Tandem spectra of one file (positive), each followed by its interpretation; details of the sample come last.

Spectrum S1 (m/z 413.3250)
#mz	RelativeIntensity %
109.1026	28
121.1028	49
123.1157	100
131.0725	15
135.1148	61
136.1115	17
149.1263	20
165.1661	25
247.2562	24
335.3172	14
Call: By mass alone: 121.1028 C9H13+, 109.1026 C8H13+. RT = 2.4 min Energy setting: 20.

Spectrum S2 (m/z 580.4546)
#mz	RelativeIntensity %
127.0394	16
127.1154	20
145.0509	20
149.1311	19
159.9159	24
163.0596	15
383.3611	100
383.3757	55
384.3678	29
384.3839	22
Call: Best ion formula, uncertain: C34H62NO6+. RT = 3.2 min Energy setting: 20.

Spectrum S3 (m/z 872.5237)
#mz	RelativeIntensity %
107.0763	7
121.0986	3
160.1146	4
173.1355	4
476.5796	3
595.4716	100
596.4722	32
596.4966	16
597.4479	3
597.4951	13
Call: Best ion formula, uncertain: C45H79NO13P+. Likely class: Glycerophospholipids. Estimated probability 0.86. RT = 3.3 min Energy setting: 20.

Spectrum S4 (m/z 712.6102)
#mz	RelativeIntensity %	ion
121.1046	18
283.2589	21
339.2874	100	C21H39O3+
340.3007	21	C24H38N+
413.3192	22
413.3367	20
603.5301	19	C39H71O4+
677.5734	57	C42H77O6+ (H2O + NH3 lost)
677.6054	22
678.5760	25
Call: Best ion formula, uncertain: C42H82NO7+. Estimated probability 0.75. RT = 5.2 min Energy setting: 20.

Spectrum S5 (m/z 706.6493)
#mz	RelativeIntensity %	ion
109.1052	79
135.1162	50	C10H15+
137.1323	68	C10H17+
149.1348	47
163.1493	74	C12H19+
175.1387	56
177.1568	64
177.1653	100	C13H21+
191.1773	55	C14H23+
409.3858	95	C30H49+
Call: Best ion formula, uncertain: C48H84NO2+. Estimated probability 0.85. RT = 7.9 min Energy setting: 20.

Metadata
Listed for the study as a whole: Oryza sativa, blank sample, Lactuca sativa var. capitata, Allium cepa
Instrument: Waters Xevo G2 Q-Tof
Run details: tissue: pericarp; organism: Benincasa hispida
Dataset: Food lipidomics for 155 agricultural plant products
